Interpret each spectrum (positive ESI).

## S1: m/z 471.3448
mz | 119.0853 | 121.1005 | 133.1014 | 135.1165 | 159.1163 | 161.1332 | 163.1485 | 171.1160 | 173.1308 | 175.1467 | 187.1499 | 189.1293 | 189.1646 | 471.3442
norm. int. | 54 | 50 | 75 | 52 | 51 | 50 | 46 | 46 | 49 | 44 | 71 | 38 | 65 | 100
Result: The ion is C30H47O4+. RT = 358 s

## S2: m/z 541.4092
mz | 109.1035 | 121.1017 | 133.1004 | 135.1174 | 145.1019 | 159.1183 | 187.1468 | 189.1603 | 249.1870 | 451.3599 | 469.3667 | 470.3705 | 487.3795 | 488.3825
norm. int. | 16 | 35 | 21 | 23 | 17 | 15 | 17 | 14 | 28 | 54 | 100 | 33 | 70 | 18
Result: Tentative composition C31H57O7+. A better scan would help confirm this. Estimated probability 0.82. RT = 359 s.
Peak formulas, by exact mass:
  469.3667 C31H49O3+ (H8O4 lost)
  487.3795 C31H51O4+ (3 H2O lost)

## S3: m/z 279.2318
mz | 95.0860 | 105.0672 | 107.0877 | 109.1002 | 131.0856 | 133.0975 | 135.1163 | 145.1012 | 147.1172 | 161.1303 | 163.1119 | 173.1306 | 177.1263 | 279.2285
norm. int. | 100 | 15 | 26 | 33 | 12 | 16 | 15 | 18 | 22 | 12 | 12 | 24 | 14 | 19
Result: The ion is C18H31O2+. A better scan would help confirm this. Estimated probability 0.97. RT = 363 s.
Peak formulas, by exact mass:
  95.0860 C7H11+ (C11H20O2 lost)
  109.1002 C8H13+ (C10H18O2 lost)
  131.0856 C10H11+ (C8H20O2 lost)
  163.1119 C11H15O+ (C7H16O lost)
  177.1263 C12H17O+ (C6H14O lost)
  279.2285 precursor

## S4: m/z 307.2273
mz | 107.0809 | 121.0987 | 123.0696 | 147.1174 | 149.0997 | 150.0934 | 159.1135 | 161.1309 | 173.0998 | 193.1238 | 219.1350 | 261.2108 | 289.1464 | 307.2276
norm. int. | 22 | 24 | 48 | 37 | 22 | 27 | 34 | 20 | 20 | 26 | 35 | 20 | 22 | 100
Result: Tentative composition C19H31O3+. A better scan would help confirm this. RT = 365 s

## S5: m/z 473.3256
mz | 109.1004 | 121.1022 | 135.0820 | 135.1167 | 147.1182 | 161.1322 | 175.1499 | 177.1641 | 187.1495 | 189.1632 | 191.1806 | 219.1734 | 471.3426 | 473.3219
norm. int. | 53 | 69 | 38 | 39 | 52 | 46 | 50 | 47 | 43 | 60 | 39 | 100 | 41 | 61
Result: Small ions: 161.1322 C12H17+, 109.1004 C8H13+. RT = 366 s

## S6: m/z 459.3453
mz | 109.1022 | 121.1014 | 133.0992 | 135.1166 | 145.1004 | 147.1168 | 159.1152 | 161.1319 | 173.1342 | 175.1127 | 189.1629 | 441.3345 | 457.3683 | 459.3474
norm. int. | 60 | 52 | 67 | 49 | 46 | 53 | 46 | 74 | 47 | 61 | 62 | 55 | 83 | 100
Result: The ion is C29H47O4+. Estimated probability 1.00. RT = 366 s.
Peak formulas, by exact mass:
  161.1319 C12H17+
  189.1629 C14H21+
  441.3345 C29H45O3+ (H2O lost)
  459.3474 precursor

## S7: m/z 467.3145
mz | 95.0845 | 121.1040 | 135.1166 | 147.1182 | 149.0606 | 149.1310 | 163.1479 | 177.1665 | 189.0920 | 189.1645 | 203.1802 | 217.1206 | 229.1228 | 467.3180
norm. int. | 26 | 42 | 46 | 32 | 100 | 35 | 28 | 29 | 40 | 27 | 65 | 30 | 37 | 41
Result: Tentative composition C30H43O4+. RT = 367 s

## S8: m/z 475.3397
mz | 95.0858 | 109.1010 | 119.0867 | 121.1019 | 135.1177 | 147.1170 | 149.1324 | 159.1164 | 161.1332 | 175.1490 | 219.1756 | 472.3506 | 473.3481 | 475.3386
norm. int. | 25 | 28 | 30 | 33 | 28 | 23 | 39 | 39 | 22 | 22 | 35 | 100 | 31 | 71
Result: The ion is C29H47O5+. A better scan would help confirm this. RT = 368 s

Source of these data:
Source: Atta texana
MS platform: maXis
Material: fungus garden
Method: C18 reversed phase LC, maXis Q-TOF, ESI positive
Extract: dichloromethane-methanol (2:1)
Setting: fungus garden layer D
Title: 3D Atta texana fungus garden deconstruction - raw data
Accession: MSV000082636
